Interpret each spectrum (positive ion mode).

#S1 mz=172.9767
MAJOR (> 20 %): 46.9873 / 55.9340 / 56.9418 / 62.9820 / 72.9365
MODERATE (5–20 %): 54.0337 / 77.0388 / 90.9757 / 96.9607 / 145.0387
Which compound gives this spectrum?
Likely inorganic or metal-containing ion. (p = 0.80). RT = 214 s

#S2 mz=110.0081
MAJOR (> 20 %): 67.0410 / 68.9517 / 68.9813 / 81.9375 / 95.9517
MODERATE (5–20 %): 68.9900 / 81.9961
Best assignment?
Likely inorganic or metal-containing ion. (p = 0.80). RT = 215 s

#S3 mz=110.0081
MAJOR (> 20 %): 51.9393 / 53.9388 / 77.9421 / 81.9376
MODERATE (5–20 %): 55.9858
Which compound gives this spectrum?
Likely inorganic or metal-containing ion. (p = 0.80). RT = 215 s

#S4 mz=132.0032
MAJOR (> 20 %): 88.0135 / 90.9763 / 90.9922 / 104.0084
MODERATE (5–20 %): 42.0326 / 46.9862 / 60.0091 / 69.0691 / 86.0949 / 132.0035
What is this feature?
Reads as salt cluster ion (C3H4NO2Na2+). A better scan would help confirm this. (p = 0.95). RT = 215 s

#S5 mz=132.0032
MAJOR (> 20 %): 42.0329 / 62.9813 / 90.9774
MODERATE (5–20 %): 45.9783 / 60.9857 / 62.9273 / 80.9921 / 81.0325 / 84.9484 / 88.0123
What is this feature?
Likely inorganic or metal-containing ion. (p = 0.80). RT = 216 s

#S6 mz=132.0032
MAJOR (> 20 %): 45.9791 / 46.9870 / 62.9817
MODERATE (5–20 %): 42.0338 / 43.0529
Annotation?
Likely inorganic or metal-containing ion. (p = 0.80). RT = 216 s

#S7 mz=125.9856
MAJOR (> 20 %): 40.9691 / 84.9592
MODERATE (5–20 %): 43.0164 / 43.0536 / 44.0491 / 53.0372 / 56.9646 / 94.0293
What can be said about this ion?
Likely inorganic or metal-containing ion. (p = 0.80). RT = 216 s

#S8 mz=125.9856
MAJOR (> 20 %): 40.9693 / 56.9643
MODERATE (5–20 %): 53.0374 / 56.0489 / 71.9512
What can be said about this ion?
Likely inorganic or metal-containing ion. A better scan would help confirm this. (p = 0.78). RT = 217 s

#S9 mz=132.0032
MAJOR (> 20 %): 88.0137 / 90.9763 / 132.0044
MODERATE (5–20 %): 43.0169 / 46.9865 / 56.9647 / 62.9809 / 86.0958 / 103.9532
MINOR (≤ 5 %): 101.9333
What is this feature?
Reads as salt cluster ion (C3H4NO2Na2+). A better scan would help confirm this. (p = 0.95). RT = 217 s

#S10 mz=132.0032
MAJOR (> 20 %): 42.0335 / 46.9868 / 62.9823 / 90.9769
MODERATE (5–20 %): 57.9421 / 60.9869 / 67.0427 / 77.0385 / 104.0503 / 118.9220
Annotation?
Likely inorganic or metal-containing ion. (p = 0.80). RT = 217 s

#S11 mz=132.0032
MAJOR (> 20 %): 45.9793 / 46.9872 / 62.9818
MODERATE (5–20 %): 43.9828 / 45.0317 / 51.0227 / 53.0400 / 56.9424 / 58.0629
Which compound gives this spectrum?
Likely inorganic or metal-containing ion. (p = 0.80). RT = 217 s

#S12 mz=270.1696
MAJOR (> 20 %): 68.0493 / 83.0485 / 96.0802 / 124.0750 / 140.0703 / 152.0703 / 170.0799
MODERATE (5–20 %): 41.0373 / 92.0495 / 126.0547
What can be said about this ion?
Best ion formula, uncertain: C14H24NO4+. (p = 0.57). RT = 218 s.
Peak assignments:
68.0493 = C4H6N+
83.0485 = C5H7O+ (C9H17NO3 lost)
92.0495 = C6H6N+ (C8H18O4 lost)
96.0802 = C6H10N+ (C8H14O4 lost)
124.0750 = C7H10NO+ (C7H14O3 lost)
126.0547 = C6H8NO2+ (C8H16O2 lost)
140.0703 = C7H10NO2+ (C7H14O2 lost)
152.0703 = C8H10NO2+ (C6H14O2 lost)

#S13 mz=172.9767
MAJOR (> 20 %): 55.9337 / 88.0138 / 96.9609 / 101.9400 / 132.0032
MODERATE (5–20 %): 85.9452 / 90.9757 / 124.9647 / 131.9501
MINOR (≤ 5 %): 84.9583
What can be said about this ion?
Likely inorganic or metal-containing ion. (p = 0.80). RT = 218 s

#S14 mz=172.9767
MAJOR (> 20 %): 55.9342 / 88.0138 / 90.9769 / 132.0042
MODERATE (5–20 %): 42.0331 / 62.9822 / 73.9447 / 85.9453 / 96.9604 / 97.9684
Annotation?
Likely inorganic or metal-containing ion. (p = 0.80). RT = 218 s

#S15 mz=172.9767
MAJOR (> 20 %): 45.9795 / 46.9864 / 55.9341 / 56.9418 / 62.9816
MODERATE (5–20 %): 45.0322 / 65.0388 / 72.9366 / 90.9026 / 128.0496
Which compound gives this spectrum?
Likely inorganic or metal-containing ion. (p = 0.80). RT = 218 s

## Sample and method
Organism: Aspergillus section Flavi
MS platform: Agilent Quadrupole Time-of-Flight LC/MS
Time: 7 days
Material: agar culture plugs
Extract: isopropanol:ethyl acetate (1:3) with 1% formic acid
Medium: Czapek yeast agar (CYA)
Data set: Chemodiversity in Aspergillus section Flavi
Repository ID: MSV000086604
